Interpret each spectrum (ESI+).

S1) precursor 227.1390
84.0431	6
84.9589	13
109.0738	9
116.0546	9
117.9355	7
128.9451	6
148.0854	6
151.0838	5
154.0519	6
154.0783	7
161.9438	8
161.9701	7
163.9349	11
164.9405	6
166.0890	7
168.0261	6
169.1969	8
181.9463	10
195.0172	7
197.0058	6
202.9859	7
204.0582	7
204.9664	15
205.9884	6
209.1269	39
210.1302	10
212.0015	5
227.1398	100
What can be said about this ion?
Tentative composition C11H19N2O3+. It comes off at 0.5 min.

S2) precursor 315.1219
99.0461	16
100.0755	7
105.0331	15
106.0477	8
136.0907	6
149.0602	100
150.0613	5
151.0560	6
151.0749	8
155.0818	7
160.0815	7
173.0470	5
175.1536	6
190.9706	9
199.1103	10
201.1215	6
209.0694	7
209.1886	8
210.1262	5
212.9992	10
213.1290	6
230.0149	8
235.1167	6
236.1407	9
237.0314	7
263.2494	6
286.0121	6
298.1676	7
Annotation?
Tentatively Diethylene glycol dibenzoate, O=C(OCCOCCOC(=O)c1ccccc1)c1ccccc1 or a related isomer (C18H18O5, [M+H]+). Confidence 0.70. It comes off at 0.6 min.
Candidates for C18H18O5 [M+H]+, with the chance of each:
Diethylene glycol dibenzoate, O=C(OCCOCCOC(=O)c1ccccc1)c1ccccc1: 0.45
none of these: 0.55

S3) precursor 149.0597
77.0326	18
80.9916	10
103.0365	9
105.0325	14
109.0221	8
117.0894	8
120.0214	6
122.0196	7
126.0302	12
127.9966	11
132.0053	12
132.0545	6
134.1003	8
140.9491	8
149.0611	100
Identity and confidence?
Tentative composition C9H9O2+. A better scan would help confirm this. It comes off at 0.6 min.

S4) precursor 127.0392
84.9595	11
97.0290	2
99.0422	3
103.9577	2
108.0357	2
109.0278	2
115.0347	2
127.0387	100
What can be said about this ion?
Losses from the precursor: H2O to 109.0278, CH2O to 97.0290. Tentative composition C6H7O3+. A better scan would help confirm this. It comes off at 0.6 min.

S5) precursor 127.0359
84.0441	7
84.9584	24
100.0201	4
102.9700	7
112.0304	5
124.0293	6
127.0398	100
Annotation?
Likely inorganic or metal-containing ion. A better scan would help confirm this. Confidence 0.63. It comes off at 0.7 min.

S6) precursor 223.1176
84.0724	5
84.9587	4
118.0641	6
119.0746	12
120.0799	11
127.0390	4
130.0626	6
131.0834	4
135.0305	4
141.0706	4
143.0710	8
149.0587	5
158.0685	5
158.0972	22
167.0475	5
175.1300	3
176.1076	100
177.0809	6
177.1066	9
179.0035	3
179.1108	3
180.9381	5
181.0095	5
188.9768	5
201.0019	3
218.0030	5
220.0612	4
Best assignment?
Not annotated. It comes off at 0.7 min.

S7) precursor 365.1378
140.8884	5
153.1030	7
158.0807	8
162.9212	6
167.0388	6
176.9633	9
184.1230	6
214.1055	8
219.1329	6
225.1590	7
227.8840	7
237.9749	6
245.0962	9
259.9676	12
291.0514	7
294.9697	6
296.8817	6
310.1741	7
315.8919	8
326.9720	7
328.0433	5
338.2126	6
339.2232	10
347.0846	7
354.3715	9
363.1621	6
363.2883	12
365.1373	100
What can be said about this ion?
Tentative composition C20H22NaO5+. This ion alone may not settle the call. It comes off at 0.7 min.

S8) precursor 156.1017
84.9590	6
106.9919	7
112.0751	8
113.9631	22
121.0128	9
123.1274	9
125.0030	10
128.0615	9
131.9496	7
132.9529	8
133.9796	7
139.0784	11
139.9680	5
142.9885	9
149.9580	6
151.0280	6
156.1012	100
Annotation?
Tentative composition C8H14NO2+. It comes off at 0.8 min.

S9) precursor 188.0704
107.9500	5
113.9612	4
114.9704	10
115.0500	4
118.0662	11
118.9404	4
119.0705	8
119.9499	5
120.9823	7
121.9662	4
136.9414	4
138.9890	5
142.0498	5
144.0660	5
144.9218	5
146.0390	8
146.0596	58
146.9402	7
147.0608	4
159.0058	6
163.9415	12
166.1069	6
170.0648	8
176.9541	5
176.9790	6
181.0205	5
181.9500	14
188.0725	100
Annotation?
Losses from the precursor: C2H2O to 146.0596. Fragments with one fitting formula: 118.0662 C8H8N+. Tentative formulas, best first: C11H10NO2+, score 0.09. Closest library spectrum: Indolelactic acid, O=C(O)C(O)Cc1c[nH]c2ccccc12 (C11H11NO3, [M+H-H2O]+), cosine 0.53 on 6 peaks; too weak to name it. It comes off at 0.9 min.

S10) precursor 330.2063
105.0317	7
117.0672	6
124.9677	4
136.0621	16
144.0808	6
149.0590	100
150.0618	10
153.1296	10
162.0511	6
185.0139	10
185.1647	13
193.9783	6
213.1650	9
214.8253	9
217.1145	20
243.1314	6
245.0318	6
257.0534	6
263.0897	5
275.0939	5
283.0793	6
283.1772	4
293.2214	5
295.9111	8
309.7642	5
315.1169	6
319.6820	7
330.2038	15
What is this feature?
Tentative composition C20H28NO3+. Confidence 0.80. It comes off at 0.9 min.

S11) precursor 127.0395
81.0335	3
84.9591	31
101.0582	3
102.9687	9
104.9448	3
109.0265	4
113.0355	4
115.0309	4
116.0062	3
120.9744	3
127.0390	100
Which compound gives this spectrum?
Likely inorganic or metal-containing ion. Confidence 0.80. It comes off at 1.2 min.

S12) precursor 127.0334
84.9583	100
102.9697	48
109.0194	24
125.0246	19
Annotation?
Likely inorganic or metal-containing ion. Confidence 0.80. It comes off at 1.4 min.

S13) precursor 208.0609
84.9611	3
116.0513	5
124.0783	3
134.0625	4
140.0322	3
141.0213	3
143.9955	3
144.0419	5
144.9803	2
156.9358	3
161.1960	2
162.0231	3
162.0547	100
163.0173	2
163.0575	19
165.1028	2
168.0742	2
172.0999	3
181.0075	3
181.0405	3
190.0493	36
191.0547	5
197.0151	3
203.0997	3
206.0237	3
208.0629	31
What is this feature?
Losses from the precursor: H2O to 190.0493, CH2O2 to 162.0547. C10H10NO4+; most likely C10H9NO4 as [M+H]+. No structure assigned. A better scan would help confirm this. Confidence 0.88. It comes off at 1.5 min.

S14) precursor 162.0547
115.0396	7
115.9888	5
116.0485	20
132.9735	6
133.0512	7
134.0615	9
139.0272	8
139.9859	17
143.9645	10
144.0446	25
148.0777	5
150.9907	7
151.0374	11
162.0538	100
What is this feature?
Losses from the precursor: H2O to 144.0446, CH2O2 to 116.0485. Composition C9H8NO2+; not identified further. May be an in-source fragment. It comes off at 1.5 min.

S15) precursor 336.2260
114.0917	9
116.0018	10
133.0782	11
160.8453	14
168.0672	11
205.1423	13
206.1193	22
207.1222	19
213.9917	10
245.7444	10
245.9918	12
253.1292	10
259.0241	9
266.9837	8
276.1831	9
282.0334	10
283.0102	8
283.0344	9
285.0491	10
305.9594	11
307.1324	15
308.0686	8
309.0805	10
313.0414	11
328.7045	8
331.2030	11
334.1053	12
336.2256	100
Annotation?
Tentative composition C18H30N3O3+. A better scan would help confirm this. It comes off at 1.5 min.

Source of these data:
Organism or sample type: Homo sapiens
Mass spectrometer: impact
This injection: time: day 18; material: feces; clinical group: healthy; method: C18 reverse phase, ESI positive, Maxis Impact HD; extract: ethanol-water (9:1)
Dataset: Malawi Legume Study
